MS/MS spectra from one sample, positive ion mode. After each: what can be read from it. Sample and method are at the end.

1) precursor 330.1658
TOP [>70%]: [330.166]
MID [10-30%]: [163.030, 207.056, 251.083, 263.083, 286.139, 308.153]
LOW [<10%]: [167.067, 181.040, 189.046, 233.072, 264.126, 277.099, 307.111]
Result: Likely metal adduct ion. tR 3.2 min.

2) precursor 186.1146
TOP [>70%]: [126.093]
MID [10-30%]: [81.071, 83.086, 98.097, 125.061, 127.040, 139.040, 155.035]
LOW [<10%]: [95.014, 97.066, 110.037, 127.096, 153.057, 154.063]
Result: Likely formula C9H15NO3 ([M+H]+, ion C9H16NO3+). tR 2.9 min.
Fragment ions: m/z 81.071 C6H9+ (loss of C3H7NO3); m/z 83.086 C6H11+ (loss of C3H5NO3); m/z 95.014 C5H3O2+ (loss of C4H13NO); m/z 97.066 C6H9O+ (loss of C3H7NO2); m/z 98.097 C6H12N+ (loss of C3H4O3); m/z 125.061 C7H9O2+ (loss of C2H7NO); m/z 126.093 C7H12NO+ (loss of C2H4O2); m/z 127.040 C6H7O3+ (loss of C3H9N)

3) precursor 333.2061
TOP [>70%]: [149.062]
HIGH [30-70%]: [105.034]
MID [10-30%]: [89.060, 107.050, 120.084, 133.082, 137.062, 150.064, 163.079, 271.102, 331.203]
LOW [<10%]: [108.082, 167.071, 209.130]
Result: Tentative composition C20H29O4+. tR 3.4 min.
Fragment ions: m/z 105.034 C7H5O+; m/z 107.050 C7H7O+; m/z 137.062 C8H9O2+ (loss of C12H20O2); m/z 149.062 C9H9O2+ (loss of C11H20O2); m/z 167.071 C9H11O3+ (loss of C11H18O)

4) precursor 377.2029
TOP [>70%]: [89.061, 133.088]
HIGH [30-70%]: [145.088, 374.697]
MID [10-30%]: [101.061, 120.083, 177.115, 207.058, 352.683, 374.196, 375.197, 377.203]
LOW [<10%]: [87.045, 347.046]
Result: By mass alone: 89.061 C4H9O2+, 87.045 C4H7O2+. Often a marker: 89.061 (polyethylene glycol unit); isomers are possible. tR 3.4 min.

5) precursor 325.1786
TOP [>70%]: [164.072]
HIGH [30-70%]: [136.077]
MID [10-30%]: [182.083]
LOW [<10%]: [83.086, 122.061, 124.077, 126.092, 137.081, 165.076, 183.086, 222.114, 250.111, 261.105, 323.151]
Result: Tentative composition C16H25N2O5+. The call may need more than this one scan. tR 3.1 min.
Fragment ions: m/z 126.092 C7H12NO+ (loss of C9H13NO4); m/z 136.077 C8H10NO+ (loss of C8H15NO4); m/z 164.072 C9H10NO2+ (loss of C7H15NO3); m/z 182.083 C9H12NO3+ (loss of C7H13NO2)

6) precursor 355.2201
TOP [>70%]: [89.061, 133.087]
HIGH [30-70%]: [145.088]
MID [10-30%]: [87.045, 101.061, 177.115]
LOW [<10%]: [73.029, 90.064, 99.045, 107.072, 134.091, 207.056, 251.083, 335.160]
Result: By mass alone: 89.061 C4H9O2+, 87.045 C4H7O2+, 73.029 C3H5O2+. Often a marker: 89.061 (polyethylene glycol unit); isomers are possible. tR 3.4 min.

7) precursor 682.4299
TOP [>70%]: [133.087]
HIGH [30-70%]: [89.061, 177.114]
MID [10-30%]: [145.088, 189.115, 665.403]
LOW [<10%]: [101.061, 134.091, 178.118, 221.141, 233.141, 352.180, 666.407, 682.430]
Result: Likely formula C29H60O16 ([M+NH4]+, ion C29H64NO16+). tR 3.3 min.
Fragment ions: m/z 89.061 C4H9O2+; m/z 101.061 C5H9O2+; m/z 133.087 C6H13O3+; m/z 145.088 C7H13O3+; m/z 177.114 C8H17O4+; m/z 189.115 C9H17O4+; m/z 221.141 C10H21O5+; m/z 233.141 C11H21O5+; m/z 352.180 C18H26NO6+; m/z 665.403 C29H61O16+ (loss of NH3); m/z 682.430 precursor
Ranked candidates for C29H60O16 [M+NH4]+: OCCOCCOCCOCCOCCOCCOCCOCC(O)COCCOCCOCCOCCOCCOCCO (in silico) (12%); COC(O)COCCOCCOCCOCCOCCOCCOCCOCCOCCOCCOCCOCCOCCO (5%); OCCOCCOCCOCCOCCOCCOCC(O)CC(O)COCCOCCOCCOCCOCCOCCO (in silico) (4%); something else (79%)

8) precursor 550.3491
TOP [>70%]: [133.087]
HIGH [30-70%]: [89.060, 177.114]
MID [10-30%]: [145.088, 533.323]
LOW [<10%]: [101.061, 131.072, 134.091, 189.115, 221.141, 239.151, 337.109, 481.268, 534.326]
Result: Tentatively OCCOCCOCCOCC(COCCOCCO)(COCCOCCO)COCCOCCO or a related isomer (C23H48O13, [M+NH4]+). tR 3.1 min.
Fragment ions: m/z 89.060 C4H9O2+; m/z 101.061 C5H9O2+; m/z 133.087 C6H13O3+; m/z 145.088 C7H13O3+; m/z 177.114 C8H17O4+; m/z 189.115 C9H17O4+; m/z 221.141 C10H21O5+; m/z 239.151 C10H23O6+; m/z 533.323 C23H49O13+ (loss of NH3)

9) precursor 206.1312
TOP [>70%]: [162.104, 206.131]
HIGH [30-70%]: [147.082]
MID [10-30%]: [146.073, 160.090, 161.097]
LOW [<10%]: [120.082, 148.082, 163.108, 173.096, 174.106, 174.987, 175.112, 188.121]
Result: Tentatively 2-(2-amino-5,6-dimethylbenzimidazol-1-yl)ethanol, Cc1cc2nc(N)n(CCO)c2cc1C (C11H15N3O, [M+H]+). tR 2.9 min.
Fragment ions: m/z 120.082 C8H10N+ (loss of C3H6N2O); m/z 146.073 C8H8N3+ (loss of C3H8O); m/z 147.082 C10H11O+ (loss of CH5N3); m/z 162.104 C9H12N3+ (loss of C2H4O); m/z 174.106 C10H12N3+ (loss of CH4O); m/z 188.121 C11H14N3+ (loss of H2O); m/z 206.131 precursor
Ranked candidates for C11H15N3O [M+H]+: 2-(2-amino-5,6-dimethylbenzimidazol-1-yl)ethanol, Cc1cc2nc(N)n(CCO)c2cc1C (67%); something else (33%)

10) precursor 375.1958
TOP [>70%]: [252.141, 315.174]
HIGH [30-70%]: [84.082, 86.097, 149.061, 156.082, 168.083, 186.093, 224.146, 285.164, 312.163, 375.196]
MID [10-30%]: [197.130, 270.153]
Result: Tentative composition C20H27N2O5+. tR 3.0 min.
Fragment ions: m/z 84.082 C5H10N+; m/z 86.097 C5H12N+; m/z 149.061 C9H9O2+; m/z 156.082 C11H10N+; m/z 168.083 C12H10N+; m/z 186.093 C12H12NO+ (loss of C8H15NO4); m/z 197.130 C10H17N2O2+ (loss of C10H10O3); m/z 224.146 C16H18N+ (loss of C4H9NO5); m/z 252.141 C17H18NO+ (loss of C3H9NO4); m/z 270.153 C17H20NO2+ (loss of C3H7NO3); m/z 285.164 C17H21N2O2+ (loss of C3H6O3); m/z 312.163 C19H22NO3+ (loss of CH5NO2); m/z 315.174 C18H23N2O3+ (loss of C2H4O2); m/z 375.196 precursor

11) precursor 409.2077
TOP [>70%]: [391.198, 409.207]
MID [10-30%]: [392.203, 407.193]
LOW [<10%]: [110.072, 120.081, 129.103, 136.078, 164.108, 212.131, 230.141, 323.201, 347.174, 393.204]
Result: Ranked ion formulas (unconfirmed): C19H29N4O6+ 0.28; C17H30N4NaO6+ 0.13. Precursor loses H2O to 391.198. tR 2.7 min.

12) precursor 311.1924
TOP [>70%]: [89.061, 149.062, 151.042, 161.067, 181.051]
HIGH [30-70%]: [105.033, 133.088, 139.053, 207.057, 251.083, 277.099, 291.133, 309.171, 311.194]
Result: By mass alone: 89.061 C4H9O2+. Often a marker: 89.061 (polyethylene glycol unit); isomers are possible. tR 3.3 min.

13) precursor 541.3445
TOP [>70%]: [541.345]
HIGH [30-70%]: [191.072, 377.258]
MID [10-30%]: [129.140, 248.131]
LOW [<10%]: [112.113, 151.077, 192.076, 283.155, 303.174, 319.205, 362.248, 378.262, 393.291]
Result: Likely formula C30H44N4O5 ([M+H]+, ion C30H45N4O5+). tR 2.8 min.
Fragment ions: m/z 112.113 C7H14N+; m/z 129.140 C7H17N2+; m/z 151.077 C9H11O2+; m/z 191.072 C11H11O3+; m/z 248.131 C14H18NO3+; m/z 541.345 precursor

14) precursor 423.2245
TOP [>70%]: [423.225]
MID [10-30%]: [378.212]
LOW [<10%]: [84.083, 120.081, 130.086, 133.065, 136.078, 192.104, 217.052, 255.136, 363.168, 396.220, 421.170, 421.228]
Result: By mass alone: 84.083 C5H10N+. Often a marker: 84.083 (lysine or pipecolate immonium); isomers are possible. tR 2.7 min.

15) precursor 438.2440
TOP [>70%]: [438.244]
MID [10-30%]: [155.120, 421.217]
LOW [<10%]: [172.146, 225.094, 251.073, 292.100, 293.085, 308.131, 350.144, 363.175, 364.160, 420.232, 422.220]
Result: [M+H]+ of C25H31N3O4, probably Lunarine, O=C1CCC23C=CC(=O)NCCCCNCCCNC(=O)C=Cc4ccc(c2c4)OC3C1. tR 3.0 min.
Fragment ions: m/z 155.120 C8H15N2O+; m/z 172.146 C8H18N3O+; m/z 225.094 C15H13O2+; m/z 251.073 C16H11O3+ (loss of C9H21N3O); m/z 292.100 C18H14NO3+ (loss of C7H18N2O); m/z 293.085 C18H13O4+ (loss of C7H19N3); m/z 308.131 C19H18NO3+ (loss of C6H14N2O); m/z 350.144 C21H20NO4+ (loss of C4H12N2); m/z 363.175 C22H23N2O3+ (loss of C3H9NO); m/z 364.160 C22H22NO4+ (loss of C3H10N2); m/z 420.232 C25H30N3O3+ (loss of H2O); m/z 421.217 C25H29N2O4+ (loss of NH3); m/z 438.244 precursor
Ranked candidates for C25H31N3O4 [M+H]+: Lunarine, O=C1CCC23C=CC(=O)NCCCCNCCCNC(=O)C=Cc4ccc(c2c4)OC3C1 (84%); O=C1CCC23C=CC(=O)NCCCNCCCCNC(=O)C=Cc4ccc(c2c4)OC3C1 (11%); something else (5%)

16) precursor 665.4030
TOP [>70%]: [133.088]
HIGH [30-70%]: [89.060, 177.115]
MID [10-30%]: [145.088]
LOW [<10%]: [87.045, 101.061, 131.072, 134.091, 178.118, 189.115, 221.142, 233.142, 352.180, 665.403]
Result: Tentative composition C29H61O16+. tR 3.3 min.
Fragment ions: m/z 87.045 C4H7O2+; m/z 89.060 C4H9O2+; m/z 101.061 C5H9O2+; m/z 133.088 C6H13O3+; m/z 145.088 C7H13O3+; m/z 177.115 C8H17O4+; m/z 189.115 C9H17O4+; m/z 221.142 C10H21O5+; m/z 665.403 precursor

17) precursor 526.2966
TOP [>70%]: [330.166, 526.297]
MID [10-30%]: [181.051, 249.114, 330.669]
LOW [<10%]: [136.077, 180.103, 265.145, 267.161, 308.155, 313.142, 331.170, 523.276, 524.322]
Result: Ranked ion formulas (unconfirmed): C34H40NO4+ 0.14; C27H45NO7P+ 0.08. tR 3.2 min.

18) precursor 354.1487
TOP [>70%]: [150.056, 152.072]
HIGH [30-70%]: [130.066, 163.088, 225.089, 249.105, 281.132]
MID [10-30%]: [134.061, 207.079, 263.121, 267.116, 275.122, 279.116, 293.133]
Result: Tentative composition C19H20N3O4+. tR 2.8 min.
Fragment ions: m/z 130.066 C9H8N+; m/z 134.061 C8H8NO+; m/z 150.056 C8H8NO2+; m/z 152.072 C8H10NO2+; m/z 163.088 C9H11N2O+ (loss of C10H9NO3); m/z 207.079 C10H11N2O3+ (loss of C9H9NO); m/z 225.089 C10H13N2O4+ (loss of C9H7N); m/z 249.105 C16H13N2O+ (loss of C3H7NO3); m/z 263.121 C17H15N2O+ (loss of C2H5NO3); m/z 267.116 C16H15N2O2+ (loss of C3H5NO2); m/z 275.122 C18H15N2O+ (loss of CH5NO3); m/z 279.116 C17H15N2O2+ (loss of C2H5NO2); m/z 281.132 C17H17N2O2+ (loss of C2H3NO2); m/z 293.133 C18H17N2O2+ (loss of CH3NO2)
Ranked candidates for C19H19N3O4 [M+H]+: Cc1ncc(CO)c(C2NC(C(=O)O)Cc3c2[nH]c2ccccc32)c1O (50%); something else (50%)

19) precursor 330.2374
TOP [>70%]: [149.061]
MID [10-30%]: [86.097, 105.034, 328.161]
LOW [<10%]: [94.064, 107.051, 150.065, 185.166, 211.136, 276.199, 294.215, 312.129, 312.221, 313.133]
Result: Likely formula C16H31N3O4 ([M+H]+, ion C16H32N3O4+). A better scan would help confirm this. tR 2.8 min.
Fragment ions: m/z 86.097 C5H12N+; m/z 94.064 C6H8N+; m/z 105.034 C7H5O+; m/z 107.051 C7H7O+; m/z 149.061 C9H9O2+ (loss of C7H23N3O2); m/z 185.166 C10H21N2O+ (loss of C6H11NO3); m/z 211.136 C12H19O3+ (loss of C4H13N3O)
Ranked candidates for C16H31N3O4 [M+H]+: Leu-Val-Val, CC(C)CC(N)C(=O)NC(C(=O)NC(C(=O)O)C(C)C)C(C)C (7%); Ile-Val-Val, CCC(C)C(N)C(=O)NC(C(=O)NC(C(=O)O)C(C)C)C(C)C (4%); Val-Leu-Val, CC(C)CC(NC(=O)C(N)C(C)C)C(=O)NC(C(=O)O)C(C)C (4%); something else (85%)

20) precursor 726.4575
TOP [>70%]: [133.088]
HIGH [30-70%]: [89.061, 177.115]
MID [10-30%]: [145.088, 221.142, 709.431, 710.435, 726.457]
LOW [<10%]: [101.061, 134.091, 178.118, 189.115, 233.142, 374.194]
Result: Likely formula C31H64O17 ([M+NH4]+, ion C31H68NO17+). tR 3.4 min.
Fragment ions: m/z 89.061 C4H9O2+; m/z 101.061 C5H9O2+; m/z 133.088 C6H13O3+; m/z 145.088 C7H13O3+; m/z 177.115 C8H17O4+; m/z 189.115 C9H17O4+; m/z 221.142 C10H21O5+; m/z 233.142 C11H21O5+; m/z 709.431 C31H65O17+ (loss of NH3); m/z 726.457 precursor
Ranked candidates for C31H64O17 [M+NH4]+: OCCOCCOCCOCCOCCOCCOCCOCC(O)COCCOCCOCCOCCOCCOCCOCCO (in silico) (7%); OCCOCCOCCOCCOCCOCCOCCOCCOCC(O)COCCOCCOCCOCCOCCOCCO (in silico) (3%); something else (90%)

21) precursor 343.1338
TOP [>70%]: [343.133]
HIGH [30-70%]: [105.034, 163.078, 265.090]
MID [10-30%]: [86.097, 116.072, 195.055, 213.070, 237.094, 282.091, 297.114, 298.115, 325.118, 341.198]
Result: Precursor loses C6H6 to 265.090. By mass alone: 116.072 C5H10NO2+, 86.097 C5H12N+. Often a marker: 86.097 (leucine or isoleucine immonium); isomers are possible. tR 2.8 min.

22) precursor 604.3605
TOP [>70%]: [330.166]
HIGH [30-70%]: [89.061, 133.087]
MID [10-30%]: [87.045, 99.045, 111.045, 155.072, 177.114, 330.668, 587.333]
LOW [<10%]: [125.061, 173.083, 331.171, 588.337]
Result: Likely formula C26H50O14 ([M+NH4]+, ion C26H54NO14+). A better scan would help confirm this. tR 3.3 min.
Fragment ions: m/z 87.045 C4H7O2+; m/z 89.061 C4H9O2+; m/z 99.045 C5H7O2+; m/z 111.045 C6H7O2+; m/z 125.061 C7H9O2+; m/z 133.087 C6H13O3+; m/z 155.072 C8H11O3+; m/z 173.083 C8H13O4+; m/z 177.114 C8H17O4+; m/z 587.333 C26H51O14+ (loss of NH3)

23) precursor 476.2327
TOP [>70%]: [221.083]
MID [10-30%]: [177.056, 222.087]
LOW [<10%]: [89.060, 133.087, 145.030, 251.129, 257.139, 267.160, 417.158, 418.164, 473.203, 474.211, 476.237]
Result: Tentative composition C25H34NO8+. tR 3.0 min.
Fragment ions: m/z 177.056 C10H9O3+; m/z 221.083 C12H13O4+; m/z 417.158 C22H25O8+ (loss of C3H9N); m/z 476.237 precursor

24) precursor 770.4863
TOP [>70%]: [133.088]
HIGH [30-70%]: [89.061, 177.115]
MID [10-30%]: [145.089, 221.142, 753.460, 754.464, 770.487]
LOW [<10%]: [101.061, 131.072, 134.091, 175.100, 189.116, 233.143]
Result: Tentative composition C33H72NO18+. tR 3.5 min.
Fragment ions: m/z 89.061 C4H9O2+; m/z 101.061 C5H9O2+; m/z 131.072 C6H11O3+; m/z 133.088 C6H13O3+; m/z 145.089 C7H13O3+; m/z 175.100 C8H15O4+; m/z 177.115 C8H17O4+; m/z 753.460 C33H69O18+ (loss of NH3); m/z 770.487 precursor

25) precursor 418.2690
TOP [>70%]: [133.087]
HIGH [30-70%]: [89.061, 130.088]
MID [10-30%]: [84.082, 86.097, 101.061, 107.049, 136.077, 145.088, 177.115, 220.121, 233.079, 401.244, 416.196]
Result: Precursor loses NH3 to 401.244. By mass alone: 89.061 C4H9O2+, 86.097 C5H12N+, 84.082 C5H10N+. Often a marker: 89.061 (polyethylene glycol unit), 86.097 (leucine or isoleucine immonium), 84.082 (lysine or pipecolate immonium); isomers are possible. tR 2.7 min.

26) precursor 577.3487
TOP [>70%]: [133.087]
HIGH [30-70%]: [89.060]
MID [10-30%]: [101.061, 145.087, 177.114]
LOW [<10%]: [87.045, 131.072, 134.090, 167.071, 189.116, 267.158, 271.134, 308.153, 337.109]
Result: Likely formula C25H52O14 ([M+H]+, ion C25H53O14+). tR 3.2 min.
Fragment ions: m/z 87.045 C4H7O2+; m/z 89.060 C4H9O2+; m/z 101.061 C5H9O2+; m/z 131.072 C6H11O3+; m/z 133.087 C6H13O3+; m/z 145.087 C7H13O3+; m/z 167.071 C9H11O3+; m/z 177.114 C8H17O4+; m/z 267.158 C15H23O4+; m/z 271.134 C17H19O3+

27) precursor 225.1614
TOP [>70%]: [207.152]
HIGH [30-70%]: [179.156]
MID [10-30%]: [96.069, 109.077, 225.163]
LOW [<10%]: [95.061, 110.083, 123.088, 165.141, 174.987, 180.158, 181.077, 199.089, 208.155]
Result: Tentatively 8-(1-methylimidazol-2-yl)octanoic acid, Cn1ccnc1CCCCCCCC(=O)O (C12H20N2O2, [M+H]+). tR 2.7 min.
Fragment ions: m/z 95.061 C5H7N2+ (loss of C7H14O2); m/z 109.077 C6H9N2+ (loss of C6H12O2); m/z 179.156 C11H19N2+ (loss of CH2O2); m/z 207.152 C12H19N2O+ (loss of H2O); m/z 225.163 precursor
Ranked candidates for C12H20N2O2 [M+H]+: 8-(1-methylimidazol-2-yl)octanoic acid, Cn1ccnc1CCCCCCCC(=O)O (50%); something else (50%)

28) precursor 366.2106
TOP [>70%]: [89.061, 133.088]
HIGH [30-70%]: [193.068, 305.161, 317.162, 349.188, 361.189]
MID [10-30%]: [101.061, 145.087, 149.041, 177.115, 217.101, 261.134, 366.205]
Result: Ranked ion formulas (unconfirmed): C16H32NO8+ 0.18. Precursor loses NH3 to 349.188. By mass alone: 89.061 C4H9O2+. Often a marker: 89.061 (polyethylene glycol unit); isomers are possible. tR 3.4 min.

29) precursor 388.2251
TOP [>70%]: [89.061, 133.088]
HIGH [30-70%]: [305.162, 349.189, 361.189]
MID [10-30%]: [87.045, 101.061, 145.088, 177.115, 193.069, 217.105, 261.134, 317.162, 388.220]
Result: By mass alone: 89.061 C4H9O2+, 87.045 C4H7O2+. Often a marker: 89.061 (polyethylene glycol unit); isomers are possible. tR 3.4 min.

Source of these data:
Source: Homo sapiens
Mass spectrometer: impact
Study design: Fecal metabolomics of children and adolescents with type 1 diabetes compared with healthy controls. Stool extracts were analysed by untargeted LC-MS/MS, with solvent, resuspension and no-injection blanks and standard mixes as controls.
Run details: clinical group: type 1 diabetes; material: feces; extract: methanol-water (1:1); method: C18 reverse phase, positive ESI, Bruker Maxis Impact
Title: SEED Grants - - Fecal
